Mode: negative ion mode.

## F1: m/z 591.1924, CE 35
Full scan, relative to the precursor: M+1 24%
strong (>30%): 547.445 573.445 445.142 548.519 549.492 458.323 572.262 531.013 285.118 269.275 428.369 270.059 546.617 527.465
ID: Best ion formula, uncertain: C25H35O16-. Some main peaks are unassigned, so the spectrum may be mixed. RT = 50.9 min

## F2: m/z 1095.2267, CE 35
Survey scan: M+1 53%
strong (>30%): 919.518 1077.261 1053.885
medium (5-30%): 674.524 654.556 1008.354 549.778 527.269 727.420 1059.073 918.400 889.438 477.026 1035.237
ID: Best ion formula, uncertain: C50H47O28-. Another ion of the same compound would help confirm this. Some main peaks are unassigned, so the spectrum may be mixed. RT = 50.7 min

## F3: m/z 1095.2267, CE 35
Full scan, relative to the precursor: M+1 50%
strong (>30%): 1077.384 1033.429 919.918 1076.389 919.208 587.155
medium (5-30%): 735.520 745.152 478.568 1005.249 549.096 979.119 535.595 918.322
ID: Best ion formula, uncertain: C50H47O28-. Another ion of the same compound would help confirm this. Some main peaks are unassigned, so the spectrum may be mixed. RT = 50.7 min

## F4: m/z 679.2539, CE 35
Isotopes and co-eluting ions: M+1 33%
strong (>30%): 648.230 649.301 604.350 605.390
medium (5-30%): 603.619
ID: Best ion formula, uncertain: C40H39O10-. Some main peaks are unassigned, so the spectrum may be mixed. RT = 51.0 min

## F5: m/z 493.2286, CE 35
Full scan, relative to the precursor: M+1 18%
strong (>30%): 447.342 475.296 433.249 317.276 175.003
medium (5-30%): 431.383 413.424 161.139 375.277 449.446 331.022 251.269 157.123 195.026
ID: Best ion formula, uncertain: C22H37O12-. Some main peaks are unassigned, so the spectrum may be mixed. RT = 50.7 min

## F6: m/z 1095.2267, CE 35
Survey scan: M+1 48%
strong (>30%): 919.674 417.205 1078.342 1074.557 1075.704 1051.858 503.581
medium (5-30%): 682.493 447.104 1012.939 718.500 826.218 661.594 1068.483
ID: Best ion formula, uncertain: C50H47O28-. Another ion of the same compound would help confirm this. Some main peaks are unassigned, so the spectrum may be mixed. RT = 50.8 min

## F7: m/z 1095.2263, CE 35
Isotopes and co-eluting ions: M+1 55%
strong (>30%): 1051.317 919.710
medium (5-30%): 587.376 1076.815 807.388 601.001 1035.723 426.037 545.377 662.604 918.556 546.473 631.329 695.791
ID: Best ion formula, uncertain: C50H47O28-. Another ion of the same compound would help confirm this. Some main peaks are unassigned, so the spectrum may be mixed. RT = 50.7 min

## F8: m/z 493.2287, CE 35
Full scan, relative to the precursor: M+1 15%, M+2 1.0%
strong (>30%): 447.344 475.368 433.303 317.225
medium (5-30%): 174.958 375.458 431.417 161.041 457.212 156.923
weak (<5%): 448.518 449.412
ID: Best ion formula, uncertain: C22H37O12-. Another ion of the same compound would help confirm this. Some main peaks are unassigned, so the spectrum may be mixed. RT = 50.7 min

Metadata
Listed for the study as a whole: Petroselinum crispum, blank sample
Instrument: LTQ-FT (Thermo Fisher Scientific)
Sample metadata: organism: Petroselinum crispum; cultivar: Paramount; treatment: cultivation shelf grown, 15N labeled
Title: LC-MS analysis of parsley
